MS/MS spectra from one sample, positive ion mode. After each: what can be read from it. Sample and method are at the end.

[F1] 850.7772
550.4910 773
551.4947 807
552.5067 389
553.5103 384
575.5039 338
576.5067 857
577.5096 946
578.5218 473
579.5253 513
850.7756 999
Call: Composition C53H102NO6+; not identified further. Class: Glycerolipids. What was isolated is the M+2 isotope of that ion. Observed at 618 s.

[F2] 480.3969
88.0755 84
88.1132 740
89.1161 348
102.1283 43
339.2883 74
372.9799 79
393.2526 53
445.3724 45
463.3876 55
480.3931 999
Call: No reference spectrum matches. No formula scored well. By mass alone: 102.1283 C6H16N+, 88.1132 C5H14N+, 88.0755 C4H10NO+. Observed at 664 s.

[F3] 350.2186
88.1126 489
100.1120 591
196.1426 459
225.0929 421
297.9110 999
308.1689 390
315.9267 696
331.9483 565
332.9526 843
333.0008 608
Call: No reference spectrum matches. No formula scored well. By mass alone: 100.1120 C6H14N+, 88.1126 C5H14N+. Observed at 715 s.

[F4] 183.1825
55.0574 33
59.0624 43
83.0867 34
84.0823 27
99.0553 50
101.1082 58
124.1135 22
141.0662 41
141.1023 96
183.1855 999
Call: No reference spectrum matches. No formula scored well. Observed at 730 s.

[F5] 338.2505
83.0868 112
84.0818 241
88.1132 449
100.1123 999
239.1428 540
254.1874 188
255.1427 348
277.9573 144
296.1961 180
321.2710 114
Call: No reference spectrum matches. No formula scored well. By mass alone: 100.1123 C6H14N+, 88.1132 C5H14N+, 84.0818 C5H10N+. Commonly read as 84.0818 (lysine or pipecolate immonium), though other structures fit. Observed at 775 s.

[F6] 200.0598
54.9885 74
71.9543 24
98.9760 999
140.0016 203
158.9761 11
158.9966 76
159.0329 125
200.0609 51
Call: Likely calcium adduct ion: CaC7H14NO3+. Observed at 801 s.

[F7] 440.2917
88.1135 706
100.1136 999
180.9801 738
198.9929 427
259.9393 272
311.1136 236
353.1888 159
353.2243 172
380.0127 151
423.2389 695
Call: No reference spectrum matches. No formula scored well. Observed at 803 s.

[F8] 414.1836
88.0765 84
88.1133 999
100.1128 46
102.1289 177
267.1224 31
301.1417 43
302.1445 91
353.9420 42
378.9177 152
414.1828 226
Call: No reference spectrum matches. No formula scored well. By mass alone: 102.1289 C6H16N+, 88.1133 C5H14N+, 88.0765 C4H10NO+. Observed at 820 s.

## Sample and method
Sample origin: Homo sapiens
Run details: method: reversed-phase LC-MS, positive mode, QTOF; clinical group: scleroderma, high risk, borderline pulmonary pressures; material: plasma; treatment: rest
Title: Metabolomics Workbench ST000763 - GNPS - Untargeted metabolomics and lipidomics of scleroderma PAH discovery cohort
